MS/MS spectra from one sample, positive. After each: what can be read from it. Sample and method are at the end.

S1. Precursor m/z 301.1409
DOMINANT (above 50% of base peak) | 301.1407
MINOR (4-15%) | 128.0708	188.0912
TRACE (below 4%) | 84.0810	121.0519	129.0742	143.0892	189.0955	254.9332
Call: Small ions: 128.0708 C6H10NO2+, 84.0810 C5H10N+. RT 219 s.

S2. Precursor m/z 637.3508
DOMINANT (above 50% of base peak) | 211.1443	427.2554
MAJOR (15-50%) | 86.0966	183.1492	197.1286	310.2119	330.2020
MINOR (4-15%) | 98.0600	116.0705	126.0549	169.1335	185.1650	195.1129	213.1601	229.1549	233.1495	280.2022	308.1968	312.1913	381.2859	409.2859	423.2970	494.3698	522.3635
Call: Small ions: 169.1335 C9H17N2O+, 126.0549 C6H8NO2+, 116.0705 C5H10NO2+, 98.0600 C5H8NO+, 86.0966 C5H12N+. Possible markers: 86.0966 (leucine or isoleucine immonium). RT 177 s.

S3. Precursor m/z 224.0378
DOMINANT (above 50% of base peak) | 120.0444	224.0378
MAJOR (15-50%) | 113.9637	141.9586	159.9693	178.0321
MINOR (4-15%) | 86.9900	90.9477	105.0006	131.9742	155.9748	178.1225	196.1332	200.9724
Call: Likely Dihydroaeruginoic acid, O=C(O)C1CSC(c2ccccc2O)=N1 or a close isomer (C10H9NO3S, [M+H]+). Likely class: Carboxylic acids and derivatives. RT 208 s.
Peaks: 86.9900: C3H3OS+ loss of C7H7NO2; 105.0006: C3H5O2S+ loss of C7H5NO; 113.9637: C3NO2S+ loss of C7H10O; 120.0444: C7H6NO+ loss of C3H4O2S; 131.9742: C3H2NO3S+ loss of C7H8; 141.9586: C4NO3S+ loss of C6H10; 178.0321: C9H8NOS+ loss of CH2O2; 224.0378: precursor
Ranked candidates for C10H9NO3S [M+H]+: Dihydroaeruginoic acid, O=C(O)C1CSC(c2ccccc2O)=N1 0.49; O=C(O)C1CSC(c2ccc(O)cc2)=N1 0.04; O=C(O)C1CN=C(c2cccc(O)c2)S1 0.04; O=C(O)C1CN=C(c2ccccc2O)S1 0.03; something else 0.40

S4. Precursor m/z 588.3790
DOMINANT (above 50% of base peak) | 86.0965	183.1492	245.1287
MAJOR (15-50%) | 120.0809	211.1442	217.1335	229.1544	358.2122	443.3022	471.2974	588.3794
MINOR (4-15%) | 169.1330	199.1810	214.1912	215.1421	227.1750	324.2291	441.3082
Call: [M+H]+ of C31H49N5O6; a weak lead is CCC(C)C(NC(=O)C1CCCN1C(=O)C(N)Cc1ccccc1)C(=O)NC(CC(C)C)C(=O)NC(C(=O)O)C(C)C or something close to it. Likely class: Polypeptides. RT 192 s.
Peaks: 86.0965: C5H12N+; 120.0809: C8H10N+; 169.1330: C9H17N2O+; 183.1492: C10H19N2O+; 199.1810: C11H23N2O+; 211.1442: C11H19N2O2+; 214.1912: C11H24N3O+; 217.1335: C13H17N2O+; 227.1750: C12H23N2O2+; 229.1544: C11H21N2O3+; 245.1287: C14H17N2O2+; 324.2291: C17H30N3O3+; 358.2122: C20H28N3O3+; 441.3082: C22H41N4O5+ loss of C9H9NO; 443.3022: C25H39N4O3+ loss of C6H11NO3; 471.2974: C26H39N4O4+ loss of C5H11NO2; 588.3794: precursor
Ranked candidates for C31H49N5O6 [M+H]+: CCC(C)C(NC(=O)C(NC(=O)C1CCCN1C(=O)C(N)Cc1ccccc1)C(C)CC)C(=O)NC(C(=O)O)C(C)C 0.30; CCC(C)C(NC(=O)C1CCCN1C(=O)C(N)Cc1ccccc1)C(=O)NC(CC(C)C)C(=O)NC(C(=O)O)C(C)C 0.08; something else 0.62

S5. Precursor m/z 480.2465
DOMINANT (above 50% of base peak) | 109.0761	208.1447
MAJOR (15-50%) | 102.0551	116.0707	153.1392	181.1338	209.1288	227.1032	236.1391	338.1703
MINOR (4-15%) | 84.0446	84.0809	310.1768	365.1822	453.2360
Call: Tentative composition C25H35N3NaO5+. Another ion of the same compound would help confirm this. RT 167 s.
Peaks: 84.0446: C4H6NO+; 84.0809: C5H10N+; 102.0551: C4H8NO2+; 109.0761: C6H9N2+; 116.0707: C5H10NO2+; 153.1392: C9H17N2+; 181.1338: C10H17N2O+; 208.1447: C11H18N3O+; 209.1288: C11H17N2O2+; 227.1032: C10H15N2O4+; 236.1391: C12H18N3O2+; 338.1703: C16H24N3O5+ loss of C9H11Na; 453.2360: C24H34N2NaO5+ loss of HCN

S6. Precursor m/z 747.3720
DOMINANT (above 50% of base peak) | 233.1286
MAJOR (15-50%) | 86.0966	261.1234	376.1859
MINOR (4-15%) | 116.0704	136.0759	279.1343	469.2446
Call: Ion C39H51N6O9+, likely [M+H]+ of C39H50N6O9; structure open. RT 199 s.
Peaks: 86.0966: C5H12N+; 116.0704: C5H10NO2+; 136.0759: C8H10NO+; 233.1286: C13H17N2O2+; 261.1234: C14H17N2O3+; 376.1859: C19H26N3O5+

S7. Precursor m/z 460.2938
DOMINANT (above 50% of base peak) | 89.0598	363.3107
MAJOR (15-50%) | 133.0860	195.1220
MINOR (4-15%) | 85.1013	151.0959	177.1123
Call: Likely CCCCCCCCCCCCOCCOCCOCCOCCOS(=O)(=O)O or a close isomer (C20H42O8S, [M+NH4]+). Likely class: Organic sulfuric acids and derivatives. RT 310 s.
Peaks: 85.1013: C6H13+; 89.0598: C4H9O2+; 133.0860: C6H13O3+; 151.0959: C6H15O4+; 177.1123: C8H17O4+; 195.1220: C8H19O5+; 363.3107: C20H43O5+ loss of H3NO3S
Ranked candidates for C20H42O8S [M+NH4]+: CCCCCCCCCCCCOCCOCCOCCOCCOS(=O)(=O)O 0.75; something else 0.25

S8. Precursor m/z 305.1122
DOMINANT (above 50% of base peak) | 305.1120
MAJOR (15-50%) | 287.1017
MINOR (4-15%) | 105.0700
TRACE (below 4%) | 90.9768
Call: Tentative composition C14H14N6NaO+. Another ion of the same compound would help confirm this. RT 242 s.
Peaks: 105.0700: C8H9+; 287.1017: C14H12N6Na+ loss of H2O; 305.1120: precursor

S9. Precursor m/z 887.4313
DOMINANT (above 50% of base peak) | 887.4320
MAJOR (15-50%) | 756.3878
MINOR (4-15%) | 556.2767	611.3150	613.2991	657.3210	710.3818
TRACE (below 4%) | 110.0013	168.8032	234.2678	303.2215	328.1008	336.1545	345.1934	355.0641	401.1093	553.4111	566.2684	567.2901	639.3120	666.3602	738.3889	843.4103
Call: Tentative composition C42H63N8O11S+. Another ion of the same compound would help confirm this. RT 171 s.
Peaks: 303.2215: C14H31N4OS+; 566.2684: C31H40N3O5S+; 843.4103: C40H59N8O10S+ loss of C2H4O; 887.4320: precursor

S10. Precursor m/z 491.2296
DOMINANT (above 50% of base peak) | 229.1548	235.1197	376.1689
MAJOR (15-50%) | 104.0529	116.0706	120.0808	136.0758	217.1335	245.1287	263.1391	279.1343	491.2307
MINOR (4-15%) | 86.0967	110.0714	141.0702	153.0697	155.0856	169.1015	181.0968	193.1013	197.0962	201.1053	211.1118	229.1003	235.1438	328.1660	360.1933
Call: Small ions: 169.1015 C13H13+, 155.0856 C12H11+, 141.0702 C11H9+, 136.0758 C8H10NO+, 120.0808 C8H10N+, 116.0706 C5H10NO2+, 110.0714 C5H8N3+, 86.0967 C5H12N+. Possible markers: 136.0758 (tyrosine immonium), 120.0808 (phenylalanine immonium). RT 163 s.

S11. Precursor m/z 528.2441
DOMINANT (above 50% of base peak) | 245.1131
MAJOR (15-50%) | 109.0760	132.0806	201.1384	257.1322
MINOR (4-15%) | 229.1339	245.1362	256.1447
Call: Small ions: 132.0806 C9H10N+, 109.0760 C6H9N2+. RT 187 s.

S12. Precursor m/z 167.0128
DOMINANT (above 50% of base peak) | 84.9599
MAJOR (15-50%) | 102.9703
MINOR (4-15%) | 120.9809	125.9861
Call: Reads as inorganic or metal-containing ion. RT 306 s.

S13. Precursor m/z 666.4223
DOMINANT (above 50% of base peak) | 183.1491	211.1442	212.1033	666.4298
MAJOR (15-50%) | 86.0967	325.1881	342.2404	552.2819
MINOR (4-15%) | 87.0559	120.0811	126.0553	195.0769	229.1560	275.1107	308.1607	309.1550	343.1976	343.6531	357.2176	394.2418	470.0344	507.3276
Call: Small ions: 126.0553 C6H8NO2+, 120.0811 C8H10N+, 87.0559 C3H7N2O+, 86.0967 C5H12N+. Possible markers: 86.0967 (leucine or isoleucine immonium). RT 166 s.

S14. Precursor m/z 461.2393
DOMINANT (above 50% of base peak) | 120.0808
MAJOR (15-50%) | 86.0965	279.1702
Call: Ion C23H33N4O6+, likely [M+H]+ of C23H32N4O6; structure open. RT 198 s.
Peaks: 86.0965: C5H12N+; 120.0808: C8H10N+; 279.1702: C15H23N2O3+ loss of C8H10N2O3
Ranked candidates for C23H32N4O6 [M+H]+: CC(C)CC(NC(=O)C(Cc1ccccc1)NC(=O)C(C)NC(=O)C1CCC(=O)N1)C(=O)O (in silico) 0.10; CCC(C)C(NC(=O)C(Cc1ccccc1)NC(=O)C(C)NC(=O)C1CCC(=O)N1)C(=O)O (in silico) 0.05; something else 0.85

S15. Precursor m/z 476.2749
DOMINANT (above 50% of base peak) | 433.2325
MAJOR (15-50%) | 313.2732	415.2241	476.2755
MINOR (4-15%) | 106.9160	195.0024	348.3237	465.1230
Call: Tentatively the lipid LPE 16:0 (C21H44NO7P, [M+Na]+). RT 308 s.
Peaks: 195.0024: C3H9NaO6P+; 313.2732: C19H37O3+ loss of C2H7NNaO4P; 433.2325: C19H39NaO7P+ loss of C2H5N; 476.2755: precursor

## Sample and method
Organisms in the study include: Pseudomonas, Bacillus
Acquired on: Q Exactive
This injection: medium: LB agar; time: 96 h
Data set: Pseud Bac timecourse 2
